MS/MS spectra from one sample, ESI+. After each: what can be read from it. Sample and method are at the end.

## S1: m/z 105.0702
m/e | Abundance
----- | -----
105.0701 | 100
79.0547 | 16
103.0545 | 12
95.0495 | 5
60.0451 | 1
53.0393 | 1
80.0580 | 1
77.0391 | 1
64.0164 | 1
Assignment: Composition C8H9+; not identified further. It comes off at 12.1 min.

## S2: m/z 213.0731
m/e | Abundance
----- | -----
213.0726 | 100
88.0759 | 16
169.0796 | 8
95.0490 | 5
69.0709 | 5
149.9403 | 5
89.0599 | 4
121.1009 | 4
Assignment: Fragments with one fitting formula: 89.0599 C4H9O2+. Possible markers: 89.0599 (polyethylene glycol unit). Formula: undetermined. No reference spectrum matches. It comes off at 12.1 min.

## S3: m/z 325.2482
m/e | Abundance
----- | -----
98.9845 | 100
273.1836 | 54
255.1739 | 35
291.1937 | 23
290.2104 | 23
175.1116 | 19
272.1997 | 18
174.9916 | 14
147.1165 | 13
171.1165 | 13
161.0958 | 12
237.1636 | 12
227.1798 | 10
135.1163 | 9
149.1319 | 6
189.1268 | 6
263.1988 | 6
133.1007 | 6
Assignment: Ion formula probably C18H33N2O3+. This spectrum alone may not be enough to confirm it. Some main peaks are unassigned, so the spectrum may be mixed. It comes off at 12.1 min.

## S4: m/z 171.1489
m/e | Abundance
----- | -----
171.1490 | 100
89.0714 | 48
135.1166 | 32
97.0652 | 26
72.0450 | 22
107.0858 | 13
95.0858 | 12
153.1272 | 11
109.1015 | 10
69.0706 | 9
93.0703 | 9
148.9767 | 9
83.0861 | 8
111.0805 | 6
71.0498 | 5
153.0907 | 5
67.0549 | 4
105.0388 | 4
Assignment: Composition C9H19N2O+; not identified further. A better scan would help confirm this. Estimated probability 0.98. It comes off at 12.1 min.

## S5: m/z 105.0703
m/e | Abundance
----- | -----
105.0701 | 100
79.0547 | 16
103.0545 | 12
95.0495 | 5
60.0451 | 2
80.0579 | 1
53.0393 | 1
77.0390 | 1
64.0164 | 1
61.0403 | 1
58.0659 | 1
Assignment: Composition C8H9+; not identified further. It comes off at 12.1 min.

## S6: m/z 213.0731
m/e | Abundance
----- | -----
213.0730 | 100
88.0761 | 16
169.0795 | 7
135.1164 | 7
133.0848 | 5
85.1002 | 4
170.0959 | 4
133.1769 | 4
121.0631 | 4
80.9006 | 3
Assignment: Formula: undetermined. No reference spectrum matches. It comes off at 12.1 min.

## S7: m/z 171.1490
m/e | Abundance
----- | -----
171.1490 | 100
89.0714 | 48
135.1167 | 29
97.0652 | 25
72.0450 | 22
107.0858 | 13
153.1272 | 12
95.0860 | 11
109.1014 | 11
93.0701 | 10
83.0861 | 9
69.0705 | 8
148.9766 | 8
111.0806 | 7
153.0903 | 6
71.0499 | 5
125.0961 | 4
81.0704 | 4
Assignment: Composition C9H19N2O+; not identified further. A better scan would help confirm this. Estimated probability 0.98. It comes off at 12.1 min.

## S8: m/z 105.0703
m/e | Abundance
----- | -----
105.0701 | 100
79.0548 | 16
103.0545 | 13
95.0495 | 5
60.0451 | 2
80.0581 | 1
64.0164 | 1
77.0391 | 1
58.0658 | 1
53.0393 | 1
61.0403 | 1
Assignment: Composition C8H9+; not identified further. It comes off at 12.2 min.

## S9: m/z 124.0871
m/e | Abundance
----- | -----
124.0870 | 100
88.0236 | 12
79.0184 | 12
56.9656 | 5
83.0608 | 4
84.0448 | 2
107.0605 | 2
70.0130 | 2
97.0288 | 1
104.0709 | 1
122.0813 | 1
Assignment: Neutral losses: NH3 to 107.0605. Composition C6H10N3+; not identified further. Possibly formed in the source. It comes off at 12.2 min.

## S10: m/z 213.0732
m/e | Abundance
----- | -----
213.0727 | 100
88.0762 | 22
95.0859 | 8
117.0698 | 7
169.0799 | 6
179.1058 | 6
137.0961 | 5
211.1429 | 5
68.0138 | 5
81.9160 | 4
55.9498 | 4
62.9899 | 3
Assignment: Formula: undetermined. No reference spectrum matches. It comes off at 12.2 min.

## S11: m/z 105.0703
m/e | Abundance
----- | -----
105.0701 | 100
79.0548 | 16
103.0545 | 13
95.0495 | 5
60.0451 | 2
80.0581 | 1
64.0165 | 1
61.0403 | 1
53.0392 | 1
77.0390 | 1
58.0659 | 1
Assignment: Composition C8H9+; not identified further. It comes off at 12.2 min.

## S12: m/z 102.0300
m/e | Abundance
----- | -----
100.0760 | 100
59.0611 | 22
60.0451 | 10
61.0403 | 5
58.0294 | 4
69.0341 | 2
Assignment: Formula: undetermined. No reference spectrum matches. It comes off at 12.2 min.

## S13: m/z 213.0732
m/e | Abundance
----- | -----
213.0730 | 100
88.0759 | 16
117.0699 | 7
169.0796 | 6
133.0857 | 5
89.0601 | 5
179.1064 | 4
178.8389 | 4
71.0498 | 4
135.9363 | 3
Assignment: Fragments with one fitting formula: 89.0601 C4H9O2+, 71.0498 C4H7O+. Possible markers: 89.0601 (polyethylene glycol unit). Formula: undetermined. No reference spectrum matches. It comes off at 12.2 min.

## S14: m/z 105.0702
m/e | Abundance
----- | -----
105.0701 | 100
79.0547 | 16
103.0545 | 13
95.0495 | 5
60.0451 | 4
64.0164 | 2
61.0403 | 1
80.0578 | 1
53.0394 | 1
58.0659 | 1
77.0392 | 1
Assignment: Ion formula probably C8H9+. It comes off at 12.2 min.

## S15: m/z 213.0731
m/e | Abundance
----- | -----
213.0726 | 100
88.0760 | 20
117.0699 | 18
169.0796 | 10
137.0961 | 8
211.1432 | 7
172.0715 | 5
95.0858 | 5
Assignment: Fragments with one fitting formula: 172.0715 C6H10N3O3+. Formula: undetermined. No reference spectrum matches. It comes off at 12.2 min.

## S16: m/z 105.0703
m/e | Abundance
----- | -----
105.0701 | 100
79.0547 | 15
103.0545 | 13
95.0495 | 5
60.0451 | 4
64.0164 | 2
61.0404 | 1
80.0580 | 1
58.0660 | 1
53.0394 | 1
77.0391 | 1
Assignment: Ion formula probably C8H9+. It comes off at 12.2 min.

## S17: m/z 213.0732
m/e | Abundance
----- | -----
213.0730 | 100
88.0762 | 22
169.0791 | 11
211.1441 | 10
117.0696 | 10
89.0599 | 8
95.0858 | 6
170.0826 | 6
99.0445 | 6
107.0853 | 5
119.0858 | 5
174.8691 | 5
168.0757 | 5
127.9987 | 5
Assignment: Fragments with one fitting formula: 99.0445 C5H7O2+, 89.0599 C4H9O2+. Possible markers: 89.0599 (polyethylene glycol unit). Formula: undetermined. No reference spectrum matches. It comes off at 12.2 min.

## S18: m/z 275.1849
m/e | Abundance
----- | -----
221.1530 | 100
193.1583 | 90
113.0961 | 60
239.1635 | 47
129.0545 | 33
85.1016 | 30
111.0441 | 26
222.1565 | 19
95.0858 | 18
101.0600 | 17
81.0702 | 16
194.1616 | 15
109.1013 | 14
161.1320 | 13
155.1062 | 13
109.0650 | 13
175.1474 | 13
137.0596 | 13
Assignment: C14H27O5+; most likely C14H26O5 as [M+H]+. No structure assigned. Estimated probability 0.98. It comes off at 12.2 min.

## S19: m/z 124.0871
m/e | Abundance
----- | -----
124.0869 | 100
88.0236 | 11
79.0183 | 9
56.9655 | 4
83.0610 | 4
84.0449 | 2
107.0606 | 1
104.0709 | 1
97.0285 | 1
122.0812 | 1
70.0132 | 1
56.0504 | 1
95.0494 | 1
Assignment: Neutral losses: NH3 to 107.0606. Ion formula probably C6H10N3+. This spectrum alone may not be enough to confirm it. It comes off at 12.3 min.

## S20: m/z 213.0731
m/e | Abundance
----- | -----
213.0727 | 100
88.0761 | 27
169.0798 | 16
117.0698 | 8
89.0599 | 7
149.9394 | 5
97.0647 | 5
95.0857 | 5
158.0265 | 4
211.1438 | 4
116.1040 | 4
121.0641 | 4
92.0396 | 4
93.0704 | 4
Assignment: Fragments with one fitting formula: 89.0599 C4H9O2+. Possible markers: 89.0599 (polyethylene glycol unit). Formula: undetermined. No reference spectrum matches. It comes off at 12.3 min.

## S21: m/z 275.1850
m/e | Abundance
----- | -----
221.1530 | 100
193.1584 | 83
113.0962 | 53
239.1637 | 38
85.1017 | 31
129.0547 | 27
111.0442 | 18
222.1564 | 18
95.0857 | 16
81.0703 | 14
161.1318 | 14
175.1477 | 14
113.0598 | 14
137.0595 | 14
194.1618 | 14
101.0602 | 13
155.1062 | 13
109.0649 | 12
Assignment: C14H27O5+; most likely C14H26O5 as [M+H]+. No structure assigned. Estimated probability 0.97. It comes off at 12.3 min.

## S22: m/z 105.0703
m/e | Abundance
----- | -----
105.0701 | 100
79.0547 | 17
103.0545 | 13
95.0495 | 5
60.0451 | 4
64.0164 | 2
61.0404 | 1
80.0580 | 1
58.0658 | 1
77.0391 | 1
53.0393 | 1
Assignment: Ion formula probably C8H9+. It comes off at 12.3 min.

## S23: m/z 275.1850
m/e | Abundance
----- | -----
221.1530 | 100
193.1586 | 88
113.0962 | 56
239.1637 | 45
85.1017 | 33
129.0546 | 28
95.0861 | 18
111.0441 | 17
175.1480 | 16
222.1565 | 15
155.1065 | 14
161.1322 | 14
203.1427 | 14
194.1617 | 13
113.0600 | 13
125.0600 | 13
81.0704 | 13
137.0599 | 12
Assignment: C14H27O5+; most likely C14H26O5 as [M+H]+. No structure assigned. Estimated probability 0.98. It comes off at 12.3 min.

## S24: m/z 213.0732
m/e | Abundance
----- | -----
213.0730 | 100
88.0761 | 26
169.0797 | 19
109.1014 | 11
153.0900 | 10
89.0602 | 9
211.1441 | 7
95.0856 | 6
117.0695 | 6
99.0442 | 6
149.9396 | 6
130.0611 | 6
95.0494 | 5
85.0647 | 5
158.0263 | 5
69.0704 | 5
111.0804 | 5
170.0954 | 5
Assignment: Fragments with one fitting formula: 99.0442 C5H7O2+, 89.0602 C4H9O2+, 69.0704 C5H9+. Possible markers: 89.0602 (polyethylene glycol unit). Formula: undetermined. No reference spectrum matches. It comes off at 12.3 min.

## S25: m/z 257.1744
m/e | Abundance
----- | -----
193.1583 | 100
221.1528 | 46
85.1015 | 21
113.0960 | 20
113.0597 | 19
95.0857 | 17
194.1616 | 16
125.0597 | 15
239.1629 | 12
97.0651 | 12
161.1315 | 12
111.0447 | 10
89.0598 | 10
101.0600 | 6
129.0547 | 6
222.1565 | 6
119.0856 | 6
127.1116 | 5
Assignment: Neutral losses: CH2O2 + H2O to 193.1583. C14H25O4+; most likely C14H24O4 as [M+H]+. No structure assigned. Estimated probability 0.88. It comes off at 12.3 min.

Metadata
MS platform: Q Exactive
Preparation in this study: Purified compounds analysed on a Q Exactive mass spectrometer.
Run type: standard
Material: cyclotheonamide
Method: Q Exactive
Study: Theonella swinhoei standards
Repository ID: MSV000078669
